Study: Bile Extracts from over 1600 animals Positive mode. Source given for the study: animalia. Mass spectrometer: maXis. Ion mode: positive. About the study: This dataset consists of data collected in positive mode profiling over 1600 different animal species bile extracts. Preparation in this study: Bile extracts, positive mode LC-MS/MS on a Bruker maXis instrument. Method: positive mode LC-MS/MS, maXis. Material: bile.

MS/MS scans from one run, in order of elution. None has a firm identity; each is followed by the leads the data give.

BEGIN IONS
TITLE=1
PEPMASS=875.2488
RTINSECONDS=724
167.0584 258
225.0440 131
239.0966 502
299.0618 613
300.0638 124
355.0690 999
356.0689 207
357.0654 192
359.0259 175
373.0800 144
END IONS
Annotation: Reads as siloxane background ion. Estimated probability 0.95.

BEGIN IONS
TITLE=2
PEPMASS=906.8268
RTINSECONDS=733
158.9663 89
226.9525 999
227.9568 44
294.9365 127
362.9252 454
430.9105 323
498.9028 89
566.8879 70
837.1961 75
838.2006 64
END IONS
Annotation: Likely salt cluster ion: C13H13O26Na14+. Estimated probability 0.90.

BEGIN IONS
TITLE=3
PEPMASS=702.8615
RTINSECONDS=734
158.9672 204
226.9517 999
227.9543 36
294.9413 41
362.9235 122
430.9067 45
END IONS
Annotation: Likely salt cluster ion: C7H14O21P2Na9+. This scan alone may not settle the call. Estimated probability 0.73.

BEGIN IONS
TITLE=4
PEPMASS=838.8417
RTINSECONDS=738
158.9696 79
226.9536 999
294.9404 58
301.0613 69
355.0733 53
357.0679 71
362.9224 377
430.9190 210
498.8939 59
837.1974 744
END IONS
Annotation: Likely salt cluster ion: C12H8O20F6Na11+. This scan alone may not settle the call. Estimated probability 0.88.

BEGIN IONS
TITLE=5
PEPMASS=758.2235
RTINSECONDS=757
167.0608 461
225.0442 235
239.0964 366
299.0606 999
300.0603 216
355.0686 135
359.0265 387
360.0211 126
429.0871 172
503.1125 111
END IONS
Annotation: Reads as siloxane background ion. Estimated probability 0.95.

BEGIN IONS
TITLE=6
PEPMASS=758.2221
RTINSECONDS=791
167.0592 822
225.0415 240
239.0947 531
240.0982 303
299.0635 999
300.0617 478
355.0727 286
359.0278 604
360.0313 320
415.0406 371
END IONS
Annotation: Reads as siloxane background ion. Estimated probability 0.95.

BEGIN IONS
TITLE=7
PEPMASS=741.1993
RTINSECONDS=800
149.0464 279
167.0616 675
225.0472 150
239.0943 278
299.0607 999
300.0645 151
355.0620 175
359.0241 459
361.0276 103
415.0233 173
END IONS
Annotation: Reads as siloxane background ion. Estimated probability 0.95.
